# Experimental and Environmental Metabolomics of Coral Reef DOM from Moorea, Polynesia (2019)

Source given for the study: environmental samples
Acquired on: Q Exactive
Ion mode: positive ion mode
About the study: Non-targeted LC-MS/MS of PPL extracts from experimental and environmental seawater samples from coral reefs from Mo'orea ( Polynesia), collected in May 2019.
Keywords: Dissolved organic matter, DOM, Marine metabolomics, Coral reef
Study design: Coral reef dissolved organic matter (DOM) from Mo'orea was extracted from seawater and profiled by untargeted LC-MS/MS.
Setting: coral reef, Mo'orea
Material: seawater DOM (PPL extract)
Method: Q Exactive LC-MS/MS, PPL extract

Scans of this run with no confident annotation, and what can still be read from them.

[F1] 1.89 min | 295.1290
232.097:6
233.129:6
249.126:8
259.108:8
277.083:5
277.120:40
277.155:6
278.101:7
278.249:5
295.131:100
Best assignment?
The ion is C14H19N2O5+.

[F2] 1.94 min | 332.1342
98.060:31
110.060:100
138.056:34
233.081:40 C13H13O4+ (CH9NO4 lost)
251.092:41 C13H15O5+ (CH7NO3 lost)
279.087:53 C14H15O6+ (2 H2O + NH3 lost)
279.123:29
297.098:79 C14H17O7+ (H2O + NH3 lost)
300.108:56 C13H18NO7+ (CH4O lost)
315.107:42
Annotation?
Ion formula probably C14H22NO8+.

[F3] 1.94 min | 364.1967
83.049:8 C5H7O+
101.060:22 C5H9O2+
111.044:43 C6H7O2+
129.055:54 C6H9O3+
147.065:40 C6H11O4+
183.102:11 C10H15O3+ (C6H15NO5 lost)
201.112:100 C10H17O4+ (C6H13NO4 lost)
266.176:11 C15H24NO3+ (CH6O5 lost)
329.160:9 C16H25O7+ (H2O + NH3 lost)
346.138:6
What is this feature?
[M+NH4]+ of C16H26O8; a weak lead is 6-[4-(5-carboxypentanoyloxy)butoxy]-6-oxohexanoic acid, O=C(O)CCCCC(=O)OCCCCOC(=O)CCCCC(=O)O or something close to it. Likely class: Carboxylic acids and derivatives.
Chance of each structure for C16H26O8 [M+NH4]+: 6-[4-(5-carboxypentanoyloxy)butoxy]-6-oxohexanoic acid, O=C(O)CCCCC(=O)OCCCCOC(=O)CCCCC(=O)O, p=40%; 6-[3-(5-carboxypentanoyloxy)butoxy]-6-oxohexanoic acid, CC(CCOC(=O)CCCCC(=O)O)OC(=O)CCCCC(=O)O, p=15%; not listed, p=45%

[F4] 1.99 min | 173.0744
117.012:18 C3H5N2OS+ (C4H8 lost)
145.043:64 C5H9N2OS+ (C2H4 lost)
173.074:100 C7H13N2OS+ precursor
What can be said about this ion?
Ion C7H13N2OS+, likely [M+H]+ of C7H12N2OS; structure open.

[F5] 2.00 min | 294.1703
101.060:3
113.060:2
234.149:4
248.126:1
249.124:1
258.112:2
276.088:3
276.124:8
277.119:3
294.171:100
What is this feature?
Ion formula probably C16H24NO4+.

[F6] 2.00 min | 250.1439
111.044:6 C6H7O2+ (C8H13NO lost)
115.076:4 C6H11O2+ (C8H9NO lost)
129.054:3 C6H9O3+ (C8H11N lost)
143.070:9 C7H11O3+ (C7H9N lost)
154.086:6 C8H12NO2+ (C6H8O lost)
161.081:11
206.117:3 C12H16NO2+ (C2H4O lost)
232.097:9
232.133:6 C14H18NO2+ (H2O lost)
250.144:100 C14H20NO3+ precursor
Annotation?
Ion formula probably C14H20NO3+.

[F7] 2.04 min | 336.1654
82.065:10 C5H8N+
84.045:14 C4H6NO+
87.044:23 C4H7O2+
101.060:25 C5H9O2+
110.060:19 C6H8NO+
111.044:10 C6H7O2+
128.071:20 C6H10NO2+
160.097:100 C7H14NO3+ (C7H12O5 lost)
176.092:26 C7H14NO4+ (C7H12O4 lost)
319.129:10
Annotation?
Ion formula probably C14H26NO8+. This scan alone may not settle the call.

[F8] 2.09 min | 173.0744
117.012:19 C3H5N2OS+ (C4H8 lost)
145.043:67 C5H9N2OS+ (C2H4 lost)
173.074:100 C7H13N2OS+ precursor
Best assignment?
Ion C7H13N2OS+, likely [M+H]+ of C7H12N2OS; structure open.

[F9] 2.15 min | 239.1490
89.060:100 C4H9O2+ (piece *CCOCCO)
133.086:44 C6H13O3+ (piece *CCOCCOCCO)
138.066:4
151.097:4
177.113:4 C8H17O4+ (piece *CCOCCOCCOCCO)
221.130:5
What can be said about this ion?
Likely pentaethylene glycol, OCCOCCOCCOCCOCCO (C10H22O6, [M+H]+). Likely class: Organooxygen compounds.
Chance of each structure for C10H22O6 [M+H]+: pentaethylene glycol, OCCOCCOCCOCCOCCO, p=89%; not listed, p=11%

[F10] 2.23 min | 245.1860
79.054:4 C6H7+ (C6H18N2O3 lost)
96.081:8 C6H10N+ (C6H15NO3 lost)
97.065:4 C6H9O+ (C6H16N2O2 lost)
114.091:97 C6H12NO+ (piece *C(=O)CCCCCN)
115.075:4 C6H11O2+ (piece *CCCCCC(=O)O)
123.068:3
132.102:27 C6H14NO2+ (piece *NCCCCCC(=O)O)
227.175:17 C12H23N2O2+ (H2O lost)
228.160:96 C12H22NO3+ (NH3 lost)
245.186:100 C12H25N2O3+ precursor
Annotation?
Likely N-(6-aminohexanoyl)-6-aminohexanoic acid, NCCCCCC(=O)NCCCCCC(=O)O (C12H24N2O3, [M+H]+).
Chance of each structure for C12H24N2O3 [M+H]+: N-(6-aminohexanoyl)-6-aminohexanoic acid, NCCCCCC(=O)NCCCCCC(=O)O, p=73%; not listed, p=27%

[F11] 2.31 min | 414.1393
101.060:30 C5H9O2+
315.087:36 C17H15O6+ (CH9NO4 lost)
315.123:33
333.098:65 C17H17O7+ (CH7NO3 lost)
351.109:43
361.092:51 C18H17O8+ (2 H2O + NH3 lost)
361.129:44
379.104:100 C18H19O9+ (H2O + NH3 lost)
379.141:38
397.110:66
What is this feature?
Ion C18H24NO10+, likely [M+NH4]+ of C18H20O10; structure open.

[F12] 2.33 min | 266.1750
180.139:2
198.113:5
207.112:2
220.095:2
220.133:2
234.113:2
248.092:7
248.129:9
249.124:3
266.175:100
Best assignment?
Ion formula probably C15H24NO3+.

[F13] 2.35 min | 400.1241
99.044:48 C5H7O2+
101.060:35 C5H9O2+
301.107:41
319.082:35 C16H15O7+ (CH7NO3 lost)
319.118:46
347.113:68
365.087:52 C17H17O9+ (H2O + NH3 lost)
365.125:100
383.098:46 C17H19O10+ (NH3 lost)
383.136:42
Which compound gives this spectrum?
Ion formula probably C17H22NO10+.

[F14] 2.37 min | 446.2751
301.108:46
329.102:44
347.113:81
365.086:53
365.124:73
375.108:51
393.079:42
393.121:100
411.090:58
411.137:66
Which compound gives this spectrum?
No confident match or formula.

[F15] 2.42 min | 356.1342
85.029:57 C4H5O2+
87.044:52 C4H7O2+
99.044:100 C5H7O2+
101.060:54 C5H9O2+
111.044:80 C6H7O2+
125.060:52 C7H9O2+
321.100:64
338.126:59
339.111:82
356.136:76 C16H22NO8+ precursor
Identity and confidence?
Ion formula probably C16H22NO8+.

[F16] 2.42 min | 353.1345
246.113:13 C14H16NO3+ (C2H5NO4 lost)
289.116:21 C12H19NO7+•
290.101:15
307.128:29
317.111:29
335.124:94 C16H19N2O6+ (H2O lost)
335.161:24
336.111:30
336.152:14
353.134:100 C16H21N2O7+ precursor
What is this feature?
Ion formula probably C16H21N2O7+.

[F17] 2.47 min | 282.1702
83.086:3 C6H11+ (C9H13NO4 lost)
218.081:3
236.091:3
237.124:3
246.111:4
264.087:9
264.124:9
264.160:5 C15H22NO3+ (H2O lost)
265.119:5
282.171:100 C15H24NO4+ precursor
What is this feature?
Ion formula probably C15H24NO4+.

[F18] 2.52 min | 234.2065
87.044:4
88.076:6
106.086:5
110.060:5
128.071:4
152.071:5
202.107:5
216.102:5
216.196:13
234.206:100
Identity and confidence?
Ion formula probably C12H28NO3+.

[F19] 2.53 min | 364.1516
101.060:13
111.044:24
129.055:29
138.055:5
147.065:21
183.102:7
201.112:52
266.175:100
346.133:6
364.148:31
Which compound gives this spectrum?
Precursor loses H3PO4 to 266.175. Low-mass fragments fit 147.065 C6H11O4+, 138.055 C7H8NO2+, 129.055 C6H9O3+, 111.044 C6H7O2+, 101.060 C5H9O2+.

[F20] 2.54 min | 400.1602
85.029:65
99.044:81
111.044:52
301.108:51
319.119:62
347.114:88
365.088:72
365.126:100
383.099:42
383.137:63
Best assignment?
Ion C18H26NO9+, likely [M+NH4]+ of C18H22O9; structure open.

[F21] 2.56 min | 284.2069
89.060:75 C4H9O2+ (C8H21NO4 lost)
99.044:22 C5H7O2+ (C7H23NO4 lost)
103.039:24 C4H7O3+ (C8H23NO3 lost)
133.086:58 C6H13O3+ (C6H17NO3 lost)
185.129:19
238.107:16
239.149:100 C10H23O6+ (C2H7N lost)
266.102:32
266.175:79
267.134:20
Which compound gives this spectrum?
Ion C12H30NO6+, likely [M+NH4]+ of C12H26O6; structure open.
Chance of each structure for C12H26O6 [M+NH4]+: 3,6,9,12,15-Pentaoxaheptadecan-1-ol, CCOCCOCCOCCOCCOCCO, p=41%; not listed, p=59%

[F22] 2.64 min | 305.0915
81.070:7 C6H9+
97.005:100 CH6O3P+
99.080:10 C6H11O+
111.021:87 C2H8O3P+ (C7H15O4P lost)
191.083:6 C8H16O3P+ (CH7O4P lost)
195.078:50 C7H16O4P+ (C2H7O3P lost)
209.094:24 C8H18O4P+ (CH5O3P lost)
218.102:7
259.145:23
287.134:4
What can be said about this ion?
Ion formula probably C9H23O7P2+.

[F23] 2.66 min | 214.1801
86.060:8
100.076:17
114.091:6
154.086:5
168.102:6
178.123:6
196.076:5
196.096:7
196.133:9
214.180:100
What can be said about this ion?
Ion C12H24NO2+, likely [M+H]+ of C12H23NO2; structure open.

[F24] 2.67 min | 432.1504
287.092:45 C16H15O5+ (C2H11NO6 lost)
305.102:40 C16H17O6+ (C2H9NO5 lost)
333.097:63 C17H17O7+ (CH9NO4 lost)
351.108:80 C17H19O8+ (CH7NO3 lost)
361.091:50 C18H17O8+ (H9NO3 lost)
361.129:49
369.119:45 C17H21O9+ (CH5NO2 lost)
379.102:92 C18H19O9+ (2 H2O + NH3 lost)
379.140:53
397.110:100
Best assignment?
The ion is C18H26NO11+.

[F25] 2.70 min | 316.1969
87.044:100 C4H7O2+
89.060:4
131.070:6 C6H11O3+ (C6H19NO5 lost)
175.097:23
235.097:4
263.092:4
263.150:4
281.103:7
299.114:5
What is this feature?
Ion formula probably C12H30NO8+.

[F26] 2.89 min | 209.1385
89.060:60 C4H9O2+ (C5H12O3 lost)
100.112:5
103.075:100 C5H11O2+ (piece *CCOCCOC)
133.086:20 C6H13O3+ (C3H8O2 lost)
135.080:3
147.102:5 C7H15O3+ (piece *CCOCCOCCOC)
163.075:5
164.107:7
191.118:4
192.102:5
Which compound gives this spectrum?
Likely COCCOCCOCCOCCO (C9H20O5, [M+H]+). Likely class: Organooxygen compounds.
Chance of each structure for C9H20O5 [M+H]+: COCCOCCOCCOCCO, p=81%; not listed, p=19%

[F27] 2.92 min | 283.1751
89.060:100 C4H9O2+ (piece *CCOCCO)
133.086:46 C6H13O3+ (piece *CCOCCOCCO)
177.112:8 C8H17O4+ (piece *CCOCCOCCOCCO)
194.118:4
265.119:6
265.154:5
266.103:5
What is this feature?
Likely Hexaethylene glycol, OCCOCCOCCOCCOCCOCCO (C12H26O7, [M+H]+). Likely class: Organooxygen compounds.
Chance of each structure for C12H26O7 [M+H]+: Hexaethylene glycol, OCCOCCOCCOCCOCCOCCO, p=82%; not listed, p=18%

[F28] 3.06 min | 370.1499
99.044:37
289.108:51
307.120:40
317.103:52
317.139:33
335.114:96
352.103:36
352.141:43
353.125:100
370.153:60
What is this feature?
Precursor loses NH3 to 353.125. Low-mass fragments fit 99.044 C5H7O2+.

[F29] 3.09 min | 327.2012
89.060:100 C4H9O2+
133.086:56 C6H13O3+ (C8H18O5 lost)
177.113:9 C8H17O4+ (C6H14O4 lost)
217.086:9
264.123:11
292.119:12
309.106:12
309.143:21
310.129:33
327.199:35 C14H31O8+ precursor
What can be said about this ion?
[M+H]+ of C14H30O8; a weak lead is heptaethylene glycol, OCCOCCOCCOCCOCCOCCOCCO or something close to it.
Chance of each structure for C14H30O8 [M+H]+: heptaethylene glycol, OCCOCCOCCOCCOCCOCCOCCO, p=13%; not listed, p=87%

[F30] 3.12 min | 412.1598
285.113:25 C17H17O4+ (C2H9NO5 lost)
313.108:38 C18H17O5+ (CH9NO4 lost)
331.118:50 C18H19O6+ (CH7NO3 lost)
349.130:36
359.113:51 C19H19O7+ (2 H2O + NH3 lost)
359.150:24
376.140:23 C19H22NO7+ (2 H2O lost)
377.125:100
394.154:31
395.137:76
Which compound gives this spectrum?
The ion is C19H26NO9+.
